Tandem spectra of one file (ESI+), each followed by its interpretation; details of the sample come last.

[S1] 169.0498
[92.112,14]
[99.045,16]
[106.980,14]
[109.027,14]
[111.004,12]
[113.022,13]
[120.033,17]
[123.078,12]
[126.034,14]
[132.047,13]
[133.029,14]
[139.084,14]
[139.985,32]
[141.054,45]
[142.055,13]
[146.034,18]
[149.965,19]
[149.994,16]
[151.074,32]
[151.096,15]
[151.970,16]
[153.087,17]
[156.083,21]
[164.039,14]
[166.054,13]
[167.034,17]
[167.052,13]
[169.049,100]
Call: Mass differences fit CO to 141.054, 2 H2O to 133.029, C2H4O2 to 109.027. Ion formula probably C8H9O4+. Some main peaks are unassigned, so the spectrum may be mixed. It comes off at 2.2 min.

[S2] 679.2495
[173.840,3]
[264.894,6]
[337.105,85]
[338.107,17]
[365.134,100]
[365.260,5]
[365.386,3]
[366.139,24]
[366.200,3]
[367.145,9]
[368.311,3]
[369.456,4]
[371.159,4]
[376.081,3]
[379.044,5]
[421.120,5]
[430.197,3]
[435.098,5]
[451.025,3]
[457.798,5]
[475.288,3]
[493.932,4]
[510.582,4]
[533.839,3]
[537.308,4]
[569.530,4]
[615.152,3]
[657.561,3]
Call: Ranked ion formulas (unconfirmed): C33H40N2NaO12+, score 0.10. It comes off at 2.0 min.

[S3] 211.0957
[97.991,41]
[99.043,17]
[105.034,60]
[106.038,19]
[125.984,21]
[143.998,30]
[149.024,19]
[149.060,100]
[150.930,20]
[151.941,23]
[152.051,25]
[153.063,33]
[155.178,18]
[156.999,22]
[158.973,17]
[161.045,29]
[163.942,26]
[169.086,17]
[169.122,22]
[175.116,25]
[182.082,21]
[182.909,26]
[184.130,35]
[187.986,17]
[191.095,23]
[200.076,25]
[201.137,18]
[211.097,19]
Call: Mass differences fit C2H2O to 169.086. Composition C11H15O4+; not identified further. This scan alone may not settle the call. Some main peaks are unassigned, so the spectrum may be mixed. It comes off at 2.0 min.

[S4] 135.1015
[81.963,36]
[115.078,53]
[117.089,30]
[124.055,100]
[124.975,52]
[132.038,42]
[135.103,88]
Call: Ion formula probably C6H15O3+. This scan alone may not settle the call. Some main peaks are unassigned, so the spectrum may be mixed. It comes off at 1.8 min.

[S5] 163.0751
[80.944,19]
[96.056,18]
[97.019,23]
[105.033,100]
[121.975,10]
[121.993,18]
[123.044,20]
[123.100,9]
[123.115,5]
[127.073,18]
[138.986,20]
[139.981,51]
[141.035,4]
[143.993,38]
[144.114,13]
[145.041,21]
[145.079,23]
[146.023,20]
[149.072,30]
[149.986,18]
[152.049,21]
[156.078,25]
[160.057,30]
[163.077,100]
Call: Ion formula probably C10H11O2+. This scan alone may not settle the call. Some main peaks are unassigned, so the spectrum may be mixed. It comes off at 2.0 min.

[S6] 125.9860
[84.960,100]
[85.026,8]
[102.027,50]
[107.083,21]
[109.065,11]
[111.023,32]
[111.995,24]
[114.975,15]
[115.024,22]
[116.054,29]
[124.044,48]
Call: Reads as calcium adduct ion (CaC3H4NO2+). This scan alone may not settle the call. It comes off at 2.0 min.

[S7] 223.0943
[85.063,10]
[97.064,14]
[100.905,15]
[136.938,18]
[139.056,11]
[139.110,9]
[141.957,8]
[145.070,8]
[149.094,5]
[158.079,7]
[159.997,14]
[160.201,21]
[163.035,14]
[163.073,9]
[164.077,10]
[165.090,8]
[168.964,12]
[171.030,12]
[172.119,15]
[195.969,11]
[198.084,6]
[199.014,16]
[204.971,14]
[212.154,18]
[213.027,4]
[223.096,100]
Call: Mass differences fit C2H4O2 to 163.073, C2H2O3 to 149.094. Ion formula probably C10H16NaO4+. This ion alone may not settle the call. Some main peaks are unassigned, so the spectrum may be mixed. It comes off at 2.1 min.

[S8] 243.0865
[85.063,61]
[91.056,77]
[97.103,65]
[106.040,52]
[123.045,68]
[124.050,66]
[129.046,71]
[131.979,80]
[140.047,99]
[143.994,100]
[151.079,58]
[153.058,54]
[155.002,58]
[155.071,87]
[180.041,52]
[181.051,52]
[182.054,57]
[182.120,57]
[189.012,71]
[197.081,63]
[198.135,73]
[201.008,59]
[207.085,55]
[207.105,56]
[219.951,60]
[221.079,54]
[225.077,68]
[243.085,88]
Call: Mass differences fit H2O to 225.077, CH2O2 to 197.081. Ion formula probably C11H15O6+. Some main peaks are unassigned, so the spectrum may be mixed. It comes off at 2.1 min.

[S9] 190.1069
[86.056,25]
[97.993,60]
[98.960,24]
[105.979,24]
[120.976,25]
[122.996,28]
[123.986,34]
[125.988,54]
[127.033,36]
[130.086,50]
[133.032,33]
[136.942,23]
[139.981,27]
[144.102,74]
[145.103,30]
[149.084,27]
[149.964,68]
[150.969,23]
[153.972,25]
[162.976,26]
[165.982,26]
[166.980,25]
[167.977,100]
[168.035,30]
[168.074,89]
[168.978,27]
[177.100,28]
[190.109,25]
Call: Mass differences fit CH2O2 to 144.102, C2H4O2 to 130.086. Composition C8H16NO4+; not identified further. This scan alone may not settle the call. Some main peaks are unassigned, so the spectrum may be mixed. It comes off at 2.2 min.

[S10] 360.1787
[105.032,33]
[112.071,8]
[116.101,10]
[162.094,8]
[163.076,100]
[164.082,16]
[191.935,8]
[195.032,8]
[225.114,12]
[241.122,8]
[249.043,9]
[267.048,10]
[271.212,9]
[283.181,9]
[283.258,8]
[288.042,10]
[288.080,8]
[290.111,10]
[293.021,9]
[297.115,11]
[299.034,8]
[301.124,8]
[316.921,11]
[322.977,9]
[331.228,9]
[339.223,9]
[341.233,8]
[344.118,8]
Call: Ion formula probably C20H26NO5+. This scan alone may not settle the call. It comes off at 2.1 min.
Structure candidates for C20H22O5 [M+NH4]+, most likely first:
- Di(propylene glycol) dibenzoate, CC(COCC(C)OC(=O)c1ccccc1)OC(=O)c1ccccc1 30%
- 3-(2-benzoyloxypropoxy)propyl benzoate, CC(COCCCOC(=O)c1ccccc1)OC(=O)c1ccccc1 5%
- not listed 65%

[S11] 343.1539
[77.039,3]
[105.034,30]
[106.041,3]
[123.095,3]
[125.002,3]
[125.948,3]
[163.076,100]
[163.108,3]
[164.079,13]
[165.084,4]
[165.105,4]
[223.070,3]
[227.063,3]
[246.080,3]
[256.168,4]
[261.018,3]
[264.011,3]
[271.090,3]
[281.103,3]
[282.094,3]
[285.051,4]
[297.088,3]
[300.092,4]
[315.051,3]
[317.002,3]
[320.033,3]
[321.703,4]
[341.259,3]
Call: Tentatively Di(propylene glycol) dibenzoate, CC(COCC(C)OC(=O)c1ccccc1)OC(=O)c1ccccc1 (C20H22O5, [M+H]+). This scan alone may not settle the call. It comes off at 2.0 min.
Structure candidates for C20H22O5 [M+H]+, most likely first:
- Di(propylene glycol) dibenzoate, CC(COCC(C)OC(=O)c1ccccc1)OC(=O)c1ccccc1 50%
- 2-(2-benzoyloxypropoxy)propyl benzoate, CC(COC(=O)c1ccccc1)OCC(C)OC(=O)c1ccccc1 7%
- 3-(3-benzoyloxypropoxy)propyl benzoate, O=C(OCCCOCCCOC(=O)c1ccccc1)c1ccccc1 5%
- not listed 38%

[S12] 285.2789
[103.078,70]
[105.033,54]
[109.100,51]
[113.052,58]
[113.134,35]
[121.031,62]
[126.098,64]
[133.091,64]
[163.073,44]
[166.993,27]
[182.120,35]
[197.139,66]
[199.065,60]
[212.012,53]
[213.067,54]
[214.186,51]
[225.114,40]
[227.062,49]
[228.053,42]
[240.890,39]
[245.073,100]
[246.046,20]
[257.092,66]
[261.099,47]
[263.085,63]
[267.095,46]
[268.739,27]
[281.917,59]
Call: Ion formula probably C18H37O2+. This scan alone may not settle the call. Some main peaks are unassigned, so the spectrum may be mixed. It comes off at 1.8 min.

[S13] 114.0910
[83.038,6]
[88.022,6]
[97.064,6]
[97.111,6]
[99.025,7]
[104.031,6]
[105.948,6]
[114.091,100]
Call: Mass differences fit NH3 to 97.064. Ion formula probably C6H12NO+. This scan alone may not settle the call. It comes off at 1.8 min.

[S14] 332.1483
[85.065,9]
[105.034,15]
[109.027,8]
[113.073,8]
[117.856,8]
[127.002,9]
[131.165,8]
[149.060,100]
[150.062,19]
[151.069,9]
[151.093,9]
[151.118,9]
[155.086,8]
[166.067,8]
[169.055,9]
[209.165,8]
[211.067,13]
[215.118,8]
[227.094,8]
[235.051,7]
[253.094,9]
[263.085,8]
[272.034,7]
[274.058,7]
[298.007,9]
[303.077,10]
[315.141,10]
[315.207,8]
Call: Composition C18H22NO5+; not identified further. This scan alone may not settle the call. It comes off at 2.1 min.

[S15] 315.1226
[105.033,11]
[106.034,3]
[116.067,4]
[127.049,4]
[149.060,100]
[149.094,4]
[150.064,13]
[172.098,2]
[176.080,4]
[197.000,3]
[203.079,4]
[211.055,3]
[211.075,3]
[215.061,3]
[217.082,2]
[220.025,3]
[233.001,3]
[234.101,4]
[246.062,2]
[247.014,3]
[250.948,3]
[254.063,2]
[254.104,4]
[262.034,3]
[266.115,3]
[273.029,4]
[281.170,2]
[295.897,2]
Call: Tentatively Diethylene glycol dibenzoate, O=C(OCCOCCOC(=O)c1ccccc1)c1ccccc1 (C18H18O5, [M+H]+). This scan alone may not settle the call. It comes off at 2.0 min.
Structure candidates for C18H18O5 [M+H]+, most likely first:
- Diethylene glycol dibenzoate, O=C(OCCOCCOC(=O)c1ccccc1)c1ccccc1 59%
- not listed 41%

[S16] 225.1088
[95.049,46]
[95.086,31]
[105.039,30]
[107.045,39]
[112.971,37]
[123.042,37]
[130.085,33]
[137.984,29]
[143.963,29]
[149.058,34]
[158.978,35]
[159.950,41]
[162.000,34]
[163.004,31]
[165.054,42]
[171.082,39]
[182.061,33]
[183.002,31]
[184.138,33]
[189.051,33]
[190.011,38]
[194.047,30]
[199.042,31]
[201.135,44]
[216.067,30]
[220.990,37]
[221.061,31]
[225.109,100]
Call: Fragments with one fitting formula: 95.086 C7H11+. It comes off at 2.1 min.

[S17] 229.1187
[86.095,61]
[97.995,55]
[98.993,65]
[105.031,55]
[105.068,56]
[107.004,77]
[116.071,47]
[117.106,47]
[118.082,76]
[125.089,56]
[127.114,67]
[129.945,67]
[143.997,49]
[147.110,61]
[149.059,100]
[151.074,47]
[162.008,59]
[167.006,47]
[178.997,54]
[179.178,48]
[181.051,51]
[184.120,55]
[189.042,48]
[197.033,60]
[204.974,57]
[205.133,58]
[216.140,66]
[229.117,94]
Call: Ion formula probably C10H17N2O4+. This scan alone may not settle the call. Some main peaks are unassigned, so the spectrum may be mixed. It comes off at 1.7 min.

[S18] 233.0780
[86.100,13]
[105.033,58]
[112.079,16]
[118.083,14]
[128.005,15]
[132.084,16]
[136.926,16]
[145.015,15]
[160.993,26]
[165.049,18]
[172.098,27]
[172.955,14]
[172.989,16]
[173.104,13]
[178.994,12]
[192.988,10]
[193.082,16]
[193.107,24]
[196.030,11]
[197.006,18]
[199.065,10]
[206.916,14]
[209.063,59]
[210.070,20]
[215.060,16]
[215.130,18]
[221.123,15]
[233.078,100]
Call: Ion formula probably C11H14NaO4+. This ion alone may not settle the call. Some main peaks are unassigned, so the spectrum may be mixed. It comes off at 1.9 min.

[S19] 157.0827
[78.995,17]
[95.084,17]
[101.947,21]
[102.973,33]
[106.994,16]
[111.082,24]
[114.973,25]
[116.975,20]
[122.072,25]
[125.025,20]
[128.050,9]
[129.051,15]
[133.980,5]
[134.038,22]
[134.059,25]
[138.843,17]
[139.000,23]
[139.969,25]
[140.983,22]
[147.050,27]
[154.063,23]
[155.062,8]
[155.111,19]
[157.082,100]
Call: Mass differences fit C2H4 to 129.051. It comes off at 2.0 min.

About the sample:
Species: Homo sapiens
MS platform: maXis (Bruker Daltonics maXis series)
Study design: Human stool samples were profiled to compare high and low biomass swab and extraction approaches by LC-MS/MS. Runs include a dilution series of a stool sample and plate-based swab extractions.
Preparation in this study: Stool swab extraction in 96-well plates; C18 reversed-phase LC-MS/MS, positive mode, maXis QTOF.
Material: human stool
Title: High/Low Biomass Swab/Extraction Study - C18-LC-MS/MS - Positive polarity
